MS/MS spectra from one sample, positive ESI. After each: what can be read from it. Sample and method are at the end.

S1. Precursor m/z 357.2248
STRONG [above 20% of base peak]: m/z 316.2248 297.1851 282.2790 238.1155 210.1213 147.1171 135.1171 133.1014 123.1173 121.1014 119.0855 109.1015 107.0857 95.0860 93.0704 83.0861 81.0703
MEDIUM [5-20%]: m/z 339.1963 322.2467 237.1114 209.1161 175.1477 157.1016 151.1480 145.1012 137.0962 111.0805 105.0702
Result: Low-mass fragments fit 157.1016 C12H13+, 151.1480 C11H19+, 147.1171 C11H15+, 145.1012 C11H13+, 137.0962 C9H13O+, 135.1171 C10H15+, 133.1014 C10H13+, 123.1173 C9H15+, 121.1014 C9H13+, 119.0855 C9H11+, 111.0805 C7H11O+, 109.1015 C8H13+, 107.0857 C8H11+, 105.0702 C8H9+, 95.0860 C7H11+, 93.0704 C7H9+, 83.0861 C6H11+, 81.0703 C6H9+. Observed at 603 s.

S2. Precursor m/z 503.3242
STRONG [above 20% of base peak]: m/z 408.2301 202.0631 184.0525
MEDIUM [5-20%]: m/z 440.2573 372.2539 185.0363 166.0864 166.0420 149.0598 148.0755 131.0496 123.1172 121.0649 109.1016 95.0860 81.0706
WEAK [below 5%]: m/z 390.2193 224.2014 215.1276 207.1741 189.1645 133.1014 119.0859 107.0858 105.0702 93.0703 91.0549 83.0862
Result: Low-mass fragments fit 148.0755 C9H10NO+, 123.1172 C9H15+, 121.0649 C8H9O+, 109.1016 C8H13+, 95.0860 C7H11+. Observed at 597 s.

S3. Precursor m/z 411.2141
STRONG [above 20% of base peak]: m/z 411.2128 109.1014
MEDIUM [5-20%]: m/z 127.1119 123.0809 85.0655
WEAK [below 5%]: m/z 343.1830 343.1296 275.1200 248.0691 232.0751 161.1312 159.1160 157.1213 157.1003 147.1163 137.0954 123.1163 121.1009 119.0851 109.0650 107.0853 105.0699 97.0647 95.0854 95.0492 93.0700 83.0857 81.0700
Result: Ion formula probably C23H32NaO5+. Another ion of the same compound would help confirm this. (p = 0.60). Observed at 579 s.
Assigned peaks: 411.2128: C23H32NaO5+ precursor; 248.0691: C13H12O5+•; 147.1163: C11H15+; 137.0954: C9H13O+; 127.1119: C8H15O+; 123.1163: C9H15+; 123.0809: C8H11O+; 121.1009: C9H13+; 119.0851: C9H11+; 109.1014: C8H13+; 109.0650: C7H9O+; 107.0853: C8H11+; 105.0699: C8H9+; 97.0647: C6H9O+; 95.0854: C7H11+; 95.0492: C6H7O+; 93.0700: C7H9+; 85.0655: C5H9O+; 83.0857: C6H11+; 81.0700: C6H9+

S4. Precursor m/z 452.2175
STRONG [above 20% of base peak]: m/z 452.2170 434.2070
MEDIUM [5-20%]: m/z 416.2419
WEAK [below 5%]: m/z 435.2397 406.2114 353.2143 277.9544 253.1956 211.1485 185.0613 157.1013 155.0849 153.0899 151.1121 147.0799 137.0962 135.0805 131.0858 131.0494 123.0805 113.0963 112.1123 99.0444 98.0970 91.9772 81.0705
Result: Precursor loses H2O to 434.2070, HCl to 416.2419. Low-mass fragments fit 135.0805 C9H11O+, 131.0858 C10H11+, 123.0805 C8H11O+, 98.0970 C6H12N+. Observed at 538 s.

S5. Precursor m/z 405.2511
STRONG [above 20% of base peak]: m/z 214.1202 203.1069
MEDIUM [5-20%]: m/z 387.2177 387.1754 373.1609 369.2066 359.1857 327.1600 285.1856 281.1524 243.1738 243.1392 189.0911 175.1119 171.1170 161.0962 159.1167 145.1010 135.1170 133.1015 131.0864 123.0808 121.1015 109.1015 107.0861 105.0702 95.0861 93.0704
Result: Composition C24H34N2NaO2+; not identified further. A better scan would help confirm this. (p = 0.94). Observed at 470 s.
Assigned peaks: 285.1856: C19H25O2+ (loss of C5H9N2Na); 281.1524: C17H22NaO2+ (loss of C7H12N2); 243.1738: C17H23O+ (loss of C7H11N2NaO); 243.1392: C16H19O2+ (loss of C8H15N2Na); 214.1202: C12H17NNaO+ (loss of C12H17NO); 203.1069: C13H15O2+; 189.0911: C12H13O2+; 175.1119: C12H15O+; 171.1170: C13H15+; 161.0962: C11H13O+; 159.1167: C12H15+; 145.1010: C11H13+; 135.1170: C10H15+; 133.1015: C10H13+; 131.0864: C10H11+; 123.0808: C8H11O+; 121.1015: C9H13+; 109.1015: C8H13+; 107.0861: C8H11+; 105.0702: C8H9+; 95.0861: C7H11+; 93.0704: C7H9+

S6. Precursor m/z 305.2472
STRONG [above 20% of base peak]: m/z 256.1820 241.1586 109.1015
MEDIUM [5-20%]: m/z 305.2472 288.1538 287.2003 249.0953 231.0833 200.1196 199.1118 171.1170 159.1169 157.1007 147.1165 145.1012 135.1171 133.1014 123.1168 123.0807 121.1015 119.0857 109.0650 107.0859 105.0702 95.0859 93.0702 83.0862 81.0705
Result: Ion C20H33O2+, likely [M+H]+ of C20H32O2; structure open. Observed at 588 s.

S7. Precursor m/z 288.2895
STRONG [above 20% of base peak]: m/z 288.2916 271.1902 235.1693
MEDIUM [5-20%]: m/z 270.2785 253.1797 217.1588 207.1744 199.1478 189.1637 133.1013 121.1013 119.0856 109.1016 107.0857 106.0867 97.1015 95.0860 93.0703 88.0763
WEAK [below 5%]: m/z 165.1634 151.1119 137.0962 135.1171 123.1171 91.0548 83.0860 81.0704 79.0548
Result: Ion formula probably C17H38NO2+. Much of the strong signal is not assigned to this ion. Observed at 559 s.

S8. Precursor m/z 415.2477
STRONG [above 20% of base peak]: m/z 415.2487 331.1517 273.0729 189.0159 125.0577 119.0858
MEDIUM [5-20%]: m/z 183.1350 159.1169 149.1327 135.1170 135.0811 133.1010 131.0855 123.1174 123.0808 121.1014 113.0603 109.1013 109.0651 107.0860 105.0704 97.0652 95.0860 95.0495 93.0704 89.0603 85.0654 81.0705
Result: Ion formula probably C25H35O5+. Observed at 587 s.

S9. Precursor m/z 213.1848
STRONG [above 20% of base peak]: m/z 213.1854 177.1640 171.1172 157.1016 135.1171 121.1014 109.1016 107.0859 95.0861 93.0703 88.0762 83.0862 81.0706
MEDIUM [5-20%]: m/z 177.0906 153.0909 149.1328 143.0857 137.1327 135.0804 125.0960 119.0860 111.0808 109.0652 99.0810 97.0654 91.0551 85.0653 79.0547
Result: Ion C13H25O2+, likely [M+H]+ of C13H24O2; structure open. (p = 0.89). Observed at 572 s.
Assigned peaks: 213.1854: C13H25O2+ precursor; 177.1640: C13H21+ (loss of 2 H2O); 149.1328: C11H17+ (loss of C2H8O2); 137.1327: C10H17+ (loss of C3H8O2); 135.1171: C10H15+ (loss of C3H10O2); 125.0960: C8H13O+ (loss of C5H12O); 111.0808: C7H11O+ (loss of C6H14O); 109.1016: C8H13+ (loss of C5H12O2); 109.0652: C7H9O+ (loss of C6H16O); 107.0859: C8H11+ (loss of C5H14O2); 99.0810: C6H11O+ (loss of C7H14O); 97.0654: C6H9O+ (loss of C7H16O); 95.0861: C7H11+ (loss of C6H14O2); 93.0703: C7H9+ (loss of C6H16O2); 91.0551: C7H7+ (loss of C6H18O2); 85.0653: C5H9O+ (loss of C8H16O); 83.0862: C6H11+ (loss of C7H14O2); 81.0706: C6H9+ (loss of C7H16O2); 79.0547: C6H7+ (loss of C7H18O2)

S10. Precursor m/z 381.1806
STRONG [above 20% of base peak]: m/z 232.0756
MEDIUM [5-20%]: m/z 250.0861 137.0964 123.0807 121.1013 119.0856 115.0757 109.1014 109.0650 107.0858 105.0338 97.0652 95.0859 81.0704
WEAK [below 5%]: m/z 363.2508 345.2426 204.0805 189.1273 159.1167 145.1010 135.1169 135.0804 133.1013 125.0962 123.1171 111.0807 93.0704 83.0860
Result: Ion C22H25N2O4+, likely [M+NH4]+ of C22H21NO4; structure open. A better scan would help confirm this. (p = 0.92). Observed at 588 s.
Candidates for C22H21NO4 [M+NH4]+, with the chance of each: CCC(COC(=O)C(C#N)=C(c1ccccc1)c1ccccc1)CC(=O)O: 12%; 4-acetyloxybutyl 2-cyano-3,3-diphenylprop-2-enoate, CC(=O)OCCCCOC(=O)C(C#N)=C(c1ccccc1)c1ccccc1: 5%; none of these: 83%
Assigned peaks: 250.0861: C16H12NO2+ (loss of C6H13NO2); 232.0756: C16H10NO+ (loss of C6H15NO3); 204.0805: C15H10N+ (loss of C7H15NO4); 159.1167: C12H15+; 137.0964: C9H13O+; 135.0804: C9H11O+; 133.1013: C10H13+; 125.0962: C8H13O+; 123.0807: C8H11O+; 121.1013: C9H13+; 119.0856: C9H11+; 115.0757: C6H11O2+; 111.0807: C7H11O+; 109.1014: C8H13+; 109.0650: C7H9O+; 107.0858: C8H11+; 105.0338: C7H5O+; 97.0652: C6H9O+; 95.0859: C7H11+; 93.0704: C7H9+; 81.0704: C6H9+

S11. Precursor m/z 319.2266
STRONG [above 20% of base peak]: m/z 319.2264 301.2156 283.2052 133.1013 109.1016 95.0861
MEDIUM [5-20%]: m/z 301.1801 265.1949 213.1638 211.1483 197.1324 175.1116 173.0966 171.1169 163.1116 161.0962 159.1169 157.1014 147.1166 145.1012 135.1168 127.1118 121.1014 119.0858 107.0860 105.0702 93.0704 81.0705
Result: Composition C20H31O3+; not identified further. (p = 0.99). Observed at 511 s.
Assigned peaks: 319.2264: C20H31O3+ precursor; 283.2052: C20H27O+ (loss of 2 H2O); 265.1949: C20H25+ (loss of 3 H2O); 213.1638: C16H21+ (loss of C4H10O3); 175.1116: C12H15O+ (loss of C8H16O2); 173.0966: C12H13O+ (loss of C8H18O2); 171.1169: C13H15+ (loss of C7H16O3); 163.1116: C11H15O+ (loss of C9H16O2); 161.0962: C11H13O+ (loss of C9H18O2); 159.1169: C12H15+ (loss of C8H16O3); 157.1014: C12H13+ (loss of C8H18O3); 147.1166: C11H15+ (loss of C9H16O3); 145.1012: C11H13+ (loss of C9H18O3); 135.1168: C10H15+ (loss of C10H16O3); 133.1013: C10H13+ (loss of C10H18O3); 127.1118: C8H15O+ (loss of C12H16O2); 121.1014: C9H13+ (loss of C11H18O3); 119.0858: C9H11+; 109.1016: C8H13+; 107.0860: C8H11+; 105.0702: C8H9+; 95.0861: C7H11+; 93.0704: C7H9+; 81.0705: C6H9+

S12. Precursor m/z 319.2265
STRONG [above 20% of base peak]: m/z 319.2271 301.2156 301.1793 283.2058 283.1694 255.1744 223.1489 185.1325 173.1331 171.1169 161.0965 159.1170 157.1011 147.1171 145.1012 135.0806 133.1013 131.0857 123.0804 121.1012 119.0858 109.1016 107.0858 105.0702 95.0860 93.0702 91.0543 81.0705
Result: Composition C20H31O3+; not identified further. (p = 1.00). Observed at 473 s.
Assigned peaks: 319.2271: C20H31O3+ precursor; 283.2058: C20H27O+ (loss of 2 H2O); 255.1744: C18H23O+ (loss of C2H8O2); 223.1489: C17H19+ (loss of C3H12O3); 185.1325: C14H17+ (loss of C6H14O3); 173.1331: C13H17+ (loss of C7H14O3); 171.1169: C13H15+ (loss of C7H16O3); 161.0965: C11H13O+ (loss of C9H18O2); 159.1170: C12H15+ (loss of C8H16O3); 157.1011: C12H13+ (loss of C8H18O3); 147.1171: C11H15+ (loss of C9H16O3); 145.1012: C11H13+ (loss of C9H18O3); 135.0806: C9H11O+ (loss of C11H20O2); 133.1013: C10H13+ (loss of C10H18O3); 131.0857: C10H11+ (loss of C10H20O3); 123.0804: C8H11O+ (loss of C12H20O2); 121.1012: C9H13+ (loss of C11H18O3); 119.0858: C9H11+; 109.1016: C8H13+; 107.0858: C8H11+; 105.0702: C8H9+; 95.0860: C7H11+; 93.0702: C7H9+; 91.0543: C7H7+; 81.0705: C6H9+

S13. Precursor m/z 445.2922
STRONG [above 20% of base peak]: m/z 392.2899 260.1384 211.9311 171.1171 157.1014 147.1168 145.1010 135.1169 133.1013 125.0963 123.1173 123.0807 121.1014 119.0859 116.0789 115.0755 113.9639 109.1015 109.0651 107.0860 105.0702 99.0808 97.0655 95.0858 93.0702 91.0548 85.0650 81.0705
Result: Low-mass fragments fit 171.1171 C13H15+, 157.1014 C12H13+, 147.1168 C11H15+, 145.1010 C11H13+, 135.1169 C10H15+, 133.1013 C10H13+, 125.0963 C8H13O+, 123.1173 C9H15+, 123.0807 C8H11O+, 121.1014 C9H13+, 119.0859 C9H11+, 115.0755 C6H11O2+, 109.1015 C8H13+, 109.0651 C7H9O+, 107.0860 C8H11+, 105.0702 C8H9+, 99.0808 C6H11O+, 95.0858 C7H11+, 93.0702 C7H9+, 91.0548 C7H7+, 85.0650 C5H9O+. Commonly read as 91.0548 (benzyl or tropylium), though other structures fit. Observed at 594 s.

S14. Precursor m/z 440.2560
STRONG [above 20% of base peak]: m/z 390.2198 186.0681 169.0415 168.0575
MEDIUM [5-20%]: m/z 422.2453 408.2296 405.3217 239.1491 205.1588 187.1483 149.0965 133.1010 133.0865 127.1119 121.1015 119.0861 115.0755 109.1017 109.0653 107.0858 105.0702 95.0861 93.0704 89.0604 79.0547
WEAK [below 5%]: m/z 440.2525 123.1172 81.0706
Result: Candidate ion formulas, none certain: C23H39NO5P+ 0.84. Top candidate: [M+H]+ of C23H38NO5P. If C23H39NO5P+: assigned ions: 422.2453 C23H37NO4P+, 408.2296 C22H35NO4P+, 390.2198 C22H33NO3P+, 205.1588 C14H21O+, 187.1483 C14H19+, 149.0965 C10H13O+, 133.1010 C10H13+, 127.1119 C8H15O+, 123.1172 C9H15+, 121.1015 C9H13+, 119.0861 C9H11+, 115.0755 C6H11O2+, 109.1017 C8H13+, 109.0653 C7H9O+, 107.0858 C8H11+, 105.0702 C8H9+, 95.0861 C7H11+, 93.0704 C7H9+, 81.0706 C6H9+, 79.0547 C6H7+. Precursor loses CH4O to 408.2296. Observed at 540 s.

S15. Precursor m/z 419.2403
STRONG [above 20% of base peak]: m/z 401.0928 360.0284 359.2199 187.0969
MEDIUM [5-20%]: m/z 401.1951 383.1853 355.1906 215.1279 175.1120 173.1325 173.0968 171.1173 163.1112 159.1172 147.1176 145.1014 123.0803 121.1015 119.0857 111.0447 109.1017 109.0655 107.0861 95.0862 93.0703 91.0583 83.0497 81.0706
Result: Precursor loses C2H4O2 to 359.2199. Low-mass fragments fit 173.1325 C13H17+, 171.1173 C13H15+, 159.1172 C12H15+, 145.1014 C11H13+, 123.0803 C8H11O+, 121.1015 C9H13+, 119.0857 C9H11+, 111.0447 C6H7O2+, 109.1017 C8H13+, 107.0861 C8H11+, 93.0703 C7H9+, 83.0497 C5H7O+. Observed at 463 s.

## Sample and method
Source given for the study: environmental samples
MS platform: Q Exactive
Method: C18 reverse phase, Q Exactive
Setting: nearshore
Extract: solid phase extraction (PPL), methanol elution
Depth (m): 10
Material: seawater dissolved organic matter
Data set: DOM samples from Aruba 2019
